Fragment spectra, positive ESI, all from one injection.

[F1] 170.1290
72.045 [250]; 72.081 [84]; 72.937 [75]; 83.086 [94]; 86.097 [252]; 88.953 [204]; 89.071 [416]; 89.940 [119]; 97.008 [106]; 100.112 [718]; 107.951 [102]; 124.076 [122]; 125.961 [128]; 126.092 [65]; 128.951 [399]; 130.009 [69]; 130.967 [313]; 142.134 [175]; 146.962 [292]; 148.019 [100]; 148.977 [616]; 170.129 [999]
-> Best ion formula, uncertain: C8H16N3O+. This spectrum alone may not be enough to confirm it. Retention 83 s.

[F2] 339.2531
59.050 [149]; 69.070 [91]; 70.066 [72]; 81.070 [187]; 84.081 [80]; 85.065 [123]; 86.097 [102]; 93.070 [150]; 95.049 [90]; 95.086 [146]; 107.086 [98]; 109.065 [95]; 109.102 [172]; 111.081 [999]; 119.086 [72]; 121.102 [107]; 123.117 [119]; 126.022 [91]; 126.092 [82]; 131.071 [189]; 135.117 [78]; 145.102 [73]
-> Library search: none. No formula scored well. Low-mass fragments fit 135.117 C10H15+, 131.071 C6H11O3+, 126.092 C7H12NO+, 123.117 C9H15+, 121.102 C9H13+, 119.086 C9H11+, 111.081 C7H11O+, 109.102 C8H13+, 109.065 C7H9O+, 107.086 C8H11+, 95.086 C7H11+, 95.049 C6H7O+, 93.070 C7H9+, 86.097 C5H12N+, 85.065 C5H9O+, 84.081 C5H10N+, 81.070 C6H9+, 70.066 C4H8N+, 69.070 C5H9+, 59.050 C3H7O+. Retention 175 s.

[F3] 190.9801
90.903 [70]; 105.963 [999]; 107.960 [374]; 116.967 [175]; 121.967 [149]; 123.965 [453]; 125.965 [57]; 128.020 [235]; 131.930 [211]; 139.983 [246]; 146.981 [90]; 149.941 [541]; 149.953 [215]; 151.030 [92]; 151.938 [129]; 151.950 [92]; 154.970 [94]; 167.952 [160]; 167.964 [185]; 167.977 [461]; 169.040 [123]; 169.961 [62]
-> Reads as inorganic or metal-containing ion. Estimated probability 0.80. Retention 7 s.

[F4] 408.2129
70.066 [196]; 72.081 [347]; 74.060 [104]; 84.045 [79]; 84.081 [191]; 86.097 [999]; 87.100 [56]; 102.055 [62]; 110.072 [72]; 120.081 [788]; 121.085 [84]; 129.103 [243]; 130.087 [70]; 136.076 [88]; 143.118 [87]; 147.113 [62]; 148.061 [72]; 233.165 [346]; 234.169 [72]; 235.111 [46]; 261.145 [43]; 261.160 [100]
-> Tentatively Leu-Phe-Glu, CC(C)CC(N)C(=O)NC(Cc1ccccc1)C(=O)NC(CCC(=O)O)C(=O)O or a related isomer (C20H29N3O6, [M+H]+). Estimated probability 0.52. Retention 116 s.
Annotated peaks: 70.066 C4H8N+; 72.081 C4H10N+; 74.060 C3H8NO+; 84.045 C4H6NO+; 84.081 C5H10N+; 86.097 C5H12N+; 102.055 C4H8NO2+; 110.072 C5H8N3+; 120.081 C8H10N+; 129.103 C6H13N2O+; 130.087 C6H12NO2+; 136.076 C8H10NO+; 143.118 C7H15N2O+; 147.113 C6H15N2O2+; 148.061 C5H10NO4+; 233.165 C14H21N2O+; 261.145 C11H21N2O5+; 261.160 C15H21N2O2+
Ranked candidates for C20H29N3O6 [M+H]+: Ile-Phe-Glu, CCC(C)C(N)C(=O)NC(Cc1ccccc1)C(=O)NC(CCC(=O)O)C(=O)O, p=0.17; Leu-Phe-Glu, CC(C)CC(N)C(=O)NC(Cc1ccccc1)C(=O)NC(CCC(=O)O)C(=O)O, p=0.12; other, p=0.71

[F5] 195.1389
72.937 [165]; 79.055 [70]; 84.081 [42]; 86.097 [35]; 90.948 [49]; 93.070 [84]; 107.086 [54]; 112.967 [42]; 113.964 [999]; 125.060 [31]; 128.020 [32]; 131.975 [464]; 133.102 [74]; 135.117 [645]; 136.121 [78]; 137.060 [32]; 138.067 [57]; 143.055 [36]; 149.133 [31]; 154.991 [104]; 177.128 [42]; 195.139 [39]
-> Ion formula C12H19O2+; adduct and structure open. A better scan would help confirm this. Some main peaks are unassigned, so the spectrum may be mixed. Retention 133 s.

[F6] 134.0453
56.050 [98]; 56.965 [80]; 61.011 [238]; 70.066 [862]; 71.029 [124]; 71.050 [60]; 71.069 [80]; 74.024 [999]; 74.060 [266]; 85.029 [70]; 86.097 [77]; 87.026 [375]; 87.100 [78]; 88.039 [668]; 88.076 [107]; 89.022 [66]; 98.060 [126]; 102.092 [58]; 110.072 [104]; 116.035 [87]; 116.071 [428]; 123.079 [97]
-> [M+H]+ of C4H7NO4, probably Aspartic acid, NC(CC(=O)O)C(=O)O. Retention 19 s.

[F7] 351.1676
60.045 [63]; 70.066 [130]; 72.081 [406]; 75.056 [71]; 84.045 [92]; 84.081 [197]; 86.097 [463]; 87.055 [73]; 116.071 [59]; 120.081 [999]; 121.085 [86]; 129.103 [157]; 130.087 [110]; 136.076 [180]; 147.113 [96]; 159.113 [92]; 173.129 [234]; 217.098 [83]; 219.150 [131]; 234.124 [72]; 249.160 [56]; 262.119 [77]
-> Tentatively Gly-Gln-Phe, NCC(=O)NC(CCC(N)=O)C(=O)NC(Cc1ccccc1)C(=O)O or a related isomer (C16H22N4O5, [M+H]+). Estimated probability 0.51. Retention 66 s.
Annotated peaks: 60.045 C2H6NO+; 70.066 C4H8N+; 72.081 C4H10N+; 75.056 C2H7N2O+; 84.045 C4H6NO+; 84.081 C5H10N+; 86.097 C5H12N+; 87.055 C3H7N2O+; 116.071 C5H10NO2+; 120.081 C8H10N+; 129.103 C6H13N2O+; 130.087 C6H12NO2+; 136.076 C8H10NO+; 147.113 C6H15N2O2+; 159.113 C7H15N2O2+; 173.129 C8H17N2O2+; 217.098 C12H13N2O2+; 219.150 C13H19N2O+; 234.124 C12H16N3O2+; 249.160 C14H21N2O2+; 262.119 C13H16N3O3+
Ranked candidates for C16H22N4O5 [M+H]+: Gly-Gln-Phe, NCC(=O)NC(CCC(N)=O)C(=O)NC(Cc1ccccc1)C(=O)O, p=0.41; Gly-Phe-Gln, NCC(=O)NC(Cc1ccccc1)C(=O)NC(CCC(N)=O)C(=O)O, p=0.04; other, p=0.55

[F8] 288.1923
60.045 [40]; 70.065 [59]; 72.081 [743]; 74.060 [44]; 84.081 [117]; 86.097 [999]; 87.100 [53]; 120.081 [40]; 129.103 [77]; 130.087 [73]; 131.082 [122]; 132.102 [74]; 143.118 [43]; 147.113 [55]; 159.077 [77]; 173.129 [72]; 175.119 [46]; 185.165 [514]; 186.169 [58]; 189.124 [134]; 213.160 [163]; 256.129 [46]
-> Tentatively Ile-Val-Gly, CCC(C)C(N)C(=O)NC(C(=O)NCC(=O)O)C(C)C or a related isomer (C13H25N3O4, [M+H]+). Estimated probability 0.50. Retention 41 s.
Annotated peaks: 60.045 C2H6NO+; 70.065 C4H8N+; 72.081 C4H10N+; 74.060 C3H8NO+; 84.081 C5H10N+; 86.097 C5H12N+; 120.081 C8H10N+; 129.103 C6H13N2O+; 130.087 C6H12NO2+; 131.082 C5H11N2O2+; 132.102 C6H14NO2+; 143.118 C7H15N2O+; 147.113 C6H15N2O2+; 159.077 C6H11N2O3+; 173.129 C8H17N2O2+; 185.165 C10H21N2O+; 189.124 C8H17N2O3+; 213.160 C11H21N2O2+
Ranked candidates for C13H25N3O4 [M+H]+: Ile-Val-Gly, CCC(C)C(N)C(=O)NC(C(=O)NCC(=O)O)C(C)C, p=0.43; Val-Ile-Gly, CCC(C)C(NC(=O)C(N)C(C)C)C(=O)NCC(=O)O, p=0.04; other, p=0.53

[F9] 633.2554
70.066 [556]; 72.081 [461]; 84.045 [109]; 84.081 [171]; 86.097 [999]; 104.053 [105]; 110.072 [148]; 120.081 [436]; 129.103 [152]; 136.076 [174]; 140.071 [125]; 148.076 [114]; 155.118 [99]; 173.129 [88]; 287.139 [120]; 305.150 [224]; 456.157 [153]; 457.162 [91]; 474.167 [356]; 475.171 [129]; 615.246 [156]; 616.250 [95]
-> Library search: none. Ranked ion formulas (unconfirmed): C33H37N4O9+ (score 0.09, explains 89%). Losses from the precursor: H2O to 615.246. Low-mass fragments fit 173.129 C8H17N2O2+, 155.118 C8H15N2O+, 140.071 C7H10NO2+, 136.076 C8H10NO+, 129.103 C6H13N2O+, 120.081 C8H10N+, 110.072 C5H8N3+, 86.097 C5H12N+, 84.081 C5H10N+, 84.045 C4H6NO+, 72.081 C4H10N+, 70.066 C4H8N+. Possible markers: 136.076 (tyrosine immonium), 120.081 (phenylalanine immonium), 86.097 (leucine or isoleucine immonium). Retention 169 s.

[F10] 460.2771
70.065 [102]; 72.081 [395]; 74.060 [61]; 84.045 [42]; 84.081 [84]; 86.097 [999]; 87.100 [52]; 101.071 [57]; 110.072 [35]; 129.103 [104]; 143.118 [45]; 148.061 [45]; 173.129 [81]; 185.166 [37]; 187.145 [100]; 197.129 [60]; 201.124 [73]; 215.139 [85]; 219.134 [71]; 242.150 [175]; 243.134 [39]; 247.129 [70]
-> Best ion formula, uncertain: C20H38N5O7+. A better scan would help confirm this. Estimated probability 0.86. Retention 93 s.
Annotated peaks: 70.065 C4H8N+; 72.081 C4H10N+; 74.060 C3H8NO+; 84.045 C4H6NO+; 84.081 C5H10N+; 86.097 C5H12N+; 101.071 C4H9N2O+; 129.103 C6H13N2O+; 143.118 C7H15N2O+; 148.061 C5H10NO4+; 173.129 C8H17N2O2+; 187.145 C9H19N2O2+; 197.129 C10H17N2O2+; 201.124 C9H17N2O3+; 215.139 C10H19N2O3+; 219.134 C9H19N2O4+; 242.150 C11H20N3O3+; 247.129 C10H19N2O5+

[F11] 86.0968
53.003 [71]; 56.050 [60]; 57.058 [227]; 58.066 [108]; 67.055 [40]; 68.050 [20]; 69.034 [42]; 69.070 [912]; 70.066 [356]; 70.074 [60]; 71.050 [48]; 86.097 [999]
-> C5H12N+; most likely C5H11N as [M+H]+. No structure assigned. Estimated probability 0.84. Retention 105 s.
Annotated peaks: 56.050 C3H6N+; 58.066 C3H8N+; 69.070 C5H9+; 70.066 C4H8N+; 86.097 precursor
Ranked candidates for C5H11N [M+H]+: Piperidine, C1CCNCC1, p=0.33; pentan-2-imine, CCCC(C)=N, p=0.09; other, p=0.58

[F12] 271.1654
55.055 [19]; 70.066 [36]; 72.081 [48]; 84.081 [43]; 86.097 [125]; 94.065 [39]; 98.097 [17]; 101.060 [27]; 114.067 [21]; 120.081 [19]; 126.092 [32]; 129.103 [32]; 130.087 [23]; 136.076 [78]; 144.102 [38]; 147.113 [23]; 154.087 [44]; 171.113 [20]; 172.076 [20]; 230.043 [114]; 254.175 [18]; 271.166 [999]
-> Best ion formula, uncertain: C13H23N2O4+. Estimated probability 0.50. Retention 98 s.
Annotated peaks: 55.055 C4H7+; 70.066 C4H8N+; 72.081 C4H10N+; 84.081 C5H10N+; 86.097 C5H12N+; 94.065 C6H8N+; 98.097 C6H12N+; 101.060 C5H9O2+; 120.081 C8H10N+; 126.092 C7H12NO+; 129.103 C6H13N2O+; 130.087 C6H12NO2+; 136.076 C8H10NO+; 144.102 C7H14NO2+; 147.113 C6H15N2O2+; 154.087 C8H12NO2+; 171.113 C8H15N2O2+; 172.076 C11H10NO+; 271.166 precursor

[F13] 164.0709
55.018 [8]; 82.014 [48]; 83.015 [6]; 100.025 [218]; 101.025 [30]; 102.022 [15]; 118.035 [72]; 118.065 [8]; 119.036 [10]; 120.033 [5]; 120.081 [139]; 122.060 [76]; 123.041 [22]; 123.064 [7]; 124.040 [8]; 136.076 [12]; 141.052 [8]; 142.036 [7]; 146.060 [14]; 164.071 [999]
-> Ion formula C9H10NO2+; adduct and structure open. Retention 130 s.

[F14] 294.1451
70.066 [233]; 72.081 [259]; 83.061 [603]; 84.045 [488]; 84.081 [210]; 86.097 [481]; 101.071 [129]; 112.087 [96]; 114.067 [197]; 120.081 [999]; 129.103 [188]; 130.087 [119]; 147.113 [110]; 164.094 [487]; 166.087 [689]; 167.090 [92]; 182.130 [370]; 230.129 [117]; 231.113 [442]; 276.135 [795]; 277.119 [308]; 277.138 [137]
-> Tentatively Gln-Phe, NC(=O)CCC(N)C(=O)NC(Cc1ccccc1)C(=O)O or a related isomer (C14H19N3O4, [M+H]+). Estimated probability 0.65. Retention 60 s.
Annotated peaks: 70.066 C4H8N+; 72.081 C4H10N+; 83.061 C4H7N2+; 84.045 C4H6NO+; 84.081 C5H10N+; 86.097 C5H12N+; 101.071 C4H9N2O+; 112.087 C5H10N3+; 114.067 C4H8N3O+; 120.081 C8H10N+; 129.103 C6H13N2O+; 130.087 C6H12NO2+; 147.113 C6H15N2O2+; 166.087 C9H12NO2+; 182.130 C9H16N3O+; 230.129 C13H16N3O+; 231.113 C13H15N2O2+; 276.135 C14H18N3O3+; 277.119 C14H17N2O4+
Ranked candidates for C14H19N3O4 [M+H]+: Gln-Phe, NC(=O)CCC(N)C(=O)NC(Cc1ccccc1)C(=O)O, p=0.65; other, p=0.35

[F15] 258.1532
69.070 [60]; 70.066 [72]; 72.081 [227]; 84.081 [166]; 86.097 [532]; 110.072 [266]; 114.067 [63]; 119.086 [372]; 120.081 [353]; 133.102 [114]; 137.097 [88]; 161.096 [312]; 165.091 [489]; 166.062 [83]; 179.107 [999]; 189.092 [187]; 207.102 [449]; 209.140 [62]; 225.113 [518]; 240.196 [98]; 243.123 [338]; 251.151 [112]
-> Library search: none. No formula scored well. Low-mass fragments fit 137.097 C9H13O+, 86.097 C5H12N+, 84.081 C5H10N+, 72.081 C4H10N+, 70.066 C4H8N+, 69.070 C5H9+. Possible markers: 86.097 (leucine or isoleucine immonium), 84.081 (lysine or pipecolate immonium). Retention 135 s.

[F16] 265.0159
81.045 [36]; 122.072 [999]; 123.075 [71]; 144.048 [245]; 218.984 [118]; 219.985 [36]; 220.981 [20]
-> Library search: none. Ranked ion formulas (unconfirmed): C7H10ClN4O3S+ (score 0.39, explains 58%). Retention 14 s.

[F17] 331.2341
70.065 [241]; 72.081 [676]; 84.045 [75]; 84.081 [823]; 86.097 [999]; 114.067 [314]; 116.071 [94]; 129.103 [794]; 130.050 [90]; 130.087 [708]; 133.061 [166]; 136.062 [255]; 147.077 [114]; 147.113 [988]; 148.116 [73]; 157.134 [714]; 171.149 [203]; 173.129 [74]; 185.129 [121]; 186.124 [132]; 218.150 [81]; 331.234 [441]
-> Tentatively alanylisoleucyllysine, CCC(C)C(NC(=O)C(C)N)C(=O)NC(CCCCN)C(=O)O or a related isomer (C15H30N4O4, [M+H]+). Estimated probability 0.51. Retention 21 s.
Annotated peaks: 70.065 C4H8N+; 72.081 C4H10N+; 84.045 C4H6NO+; 84.081 C5H10N+; 86.097 C5H12N+; 114.067 C4H8N3O+; 129.103 C6H13N2O+; 130.050 C5H8NO3+; 130.087 C6H12NO2+; 133.061 C4H9N2O3+; 147.077 C5H11N2O3+; 147.113 C6H15N2O2+; 157.134 C8H17N2O+; 171.149 C9H19N2O+; 173.129 C8H17N2O2+; 185.129 C9H17N2O2+; 186.124 C8H16N3O2+; 218.150 C9H20N3O3+; 331.234 precursor
Ranked candidates for C15H30N4O4 [M+H]+: alanylisoleucyllysine, CCC(C)C(NC(=O)C(C)N)C(=O)NC(CCCCN)C(=O)O, p=0.08; alanylleucyllysine, CC(C)CC(NC(=O)C(C)N)C(=O)NC(CCCCN)C(=O)O, p=0.06; other, p=0.86

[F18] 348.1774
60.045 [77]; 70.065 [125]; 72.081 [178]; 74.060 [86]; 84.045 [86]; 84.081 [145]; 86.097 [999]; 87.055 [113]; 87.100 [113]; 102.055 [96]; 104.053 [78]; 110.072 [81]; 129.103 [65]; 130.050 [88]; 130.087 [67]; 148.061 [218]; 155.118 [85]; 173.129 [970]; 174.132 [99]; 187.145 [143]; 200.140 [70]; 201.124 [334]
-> C14H26N3O7+; most likely C14H25N3O7 as [M+H]+. No structure assigned. Estimated probability 0.96. Retention 33 s.
Annotated peaks: 60.045 C2H6NO+; 70.065 C4H8N+; 72.081 C4H10N+; 74.060 C3H8NO+; 84.045 C4H6NO+; 84.081 C5H10N+; 86.097 C5H12N+; 87.055 C3H7N2O+; 102.055 C4H8NO2+; 110.072 C5H8N3+; 129.103 C6H13N2O+; 130.050 C5H8NO3+; 130.087 C6H12NO2+; 148.061 C5H10NO4+; 155.118 C8H15N2O+; 173.129 C8H17N2O2+; 187.145 C9H19N2O2+; 200.140 C9H18N3O2+; 201.124 C9H17N2O3+
Ranked candidates for C14H25N3O7 [M+H]+: Leu-Ser-Glu, CC(C)CC(N)C(=O)NC(CO)C(=O)NC(CCC(=O)O)C(=O)O, p=0.17; other, p=0.83

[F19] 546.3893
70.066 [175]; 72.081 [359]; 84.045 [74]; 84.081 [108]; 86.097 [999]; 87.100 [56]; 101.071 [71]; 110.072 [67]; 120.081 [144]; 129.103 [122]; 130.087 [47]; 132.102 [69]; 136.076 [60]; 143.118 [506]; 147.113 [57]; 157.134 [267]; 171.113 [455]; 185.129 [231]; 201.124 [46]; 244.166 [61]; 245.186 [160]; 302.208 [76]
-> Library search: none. No formula scored well. Low-mass fragments fit 171.113 C8H15N2O2+, 157.134 C8H17N2O+, 147.113 C6H15N2O2+, 143.118 C7H15N2O+, 136.076 C8H10NO+, 132.102 C6H14NO2+, 129.103 C6H13N2O+, 120.081 C8H10N+, 110.072 C5H8N3+, 101.071 C4H9N2O+, 86.097 C5H12N+, 84.081 C5H10N+, 84.045 C4H6NO+, 72.081 C4H10N+, 70.066 C4H8N+. Possible markers: 86.097 (leucine or isoleucine immonium), 70.066 (proline immonium). Retention 107 s.

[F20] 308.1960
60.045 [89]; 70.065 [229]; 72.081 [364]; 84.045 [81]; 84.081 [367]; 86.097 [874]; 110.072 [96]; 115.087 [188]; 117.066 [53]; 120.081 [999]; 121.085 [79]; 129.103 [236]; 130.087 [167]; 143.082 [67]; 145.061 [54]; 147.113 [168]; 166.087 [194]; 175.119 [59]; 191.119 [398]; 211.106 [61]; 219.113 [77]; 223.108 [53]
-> Best ion formula, uncertain: C16H26N3O3+. Estimated probability 0.75. Retention 66 s.
Annotated peaks: 60.045 C2H6NO+; 70.065 C4H8N+; 72.081 C4H10N+; 84.045 C4H6NO+; 84.081 C5H10N+; 86.097 C5H12N+; 110.072 C5H8N3+; 115.087 C5H11N2O+; 117.066 C4H9N2O2+; 120.081 C8H10N+; 129.103 C6H13N2O+; 130.087 C6H12NO2+; 143.082 C6H11N2O2+; 145.061 C5H9N2O3+; 147.113 C6H15N2O2+; 166.087 C9H12NO2+; 191.119 C11H15N2O+; 219.113 C12H15N2O2+; 223.108 C11H15N2O3+

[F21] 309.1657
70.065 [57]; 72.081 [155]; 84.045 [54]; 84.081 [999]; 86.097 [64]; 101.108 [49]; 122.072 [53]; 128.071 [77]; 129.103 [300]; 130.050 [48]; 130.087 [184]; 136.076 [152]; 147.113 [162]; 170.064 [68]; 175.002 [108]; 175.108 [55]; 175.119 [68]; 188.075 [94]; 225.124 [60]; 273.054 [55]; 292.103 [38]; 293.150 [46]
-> C12H25N2O7+; most likely C12H24N2O7 as [M+H]+. No structure assigned. Estimated probability 0.87. Retention 20 s.
Annotated peaks: 70.065 C4H8N+; 72.081 C4H10N+; 84.045 C4H6NO+; 84.081 C5H10N+; 86.097 C5H12N+; 101.108 C5H13N2+; 128.071 C6H10NO2+; 129.103 C6H13N2O+; 130.050 C5H8NO3+; 130.087 C6H12NO2+; 136.076 C8H10NO+; 147.113 C6H15N2O2+; 175.108 C7H15N2O3+; 225.124 C11H17N2O3+

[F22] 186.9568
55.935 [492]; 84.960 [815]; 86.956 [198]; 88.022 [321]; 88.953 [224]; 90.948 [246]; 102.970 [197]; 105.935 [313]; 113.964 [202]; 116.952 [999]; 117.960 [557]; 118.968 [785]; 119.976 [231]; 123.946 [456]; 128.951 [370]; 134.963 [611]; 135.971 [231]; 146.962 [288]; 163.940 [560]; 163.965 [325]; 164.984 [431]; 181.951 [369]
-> Reads as inorganic or metal-containing ion. Estimated probability 0.80. Retention 10 s.

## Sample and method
Sample origin: Mus musculus
MS platform: Q Exactive
Material: feces
Data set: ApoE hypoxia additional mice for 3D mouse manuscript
Tags: bile acids, murine
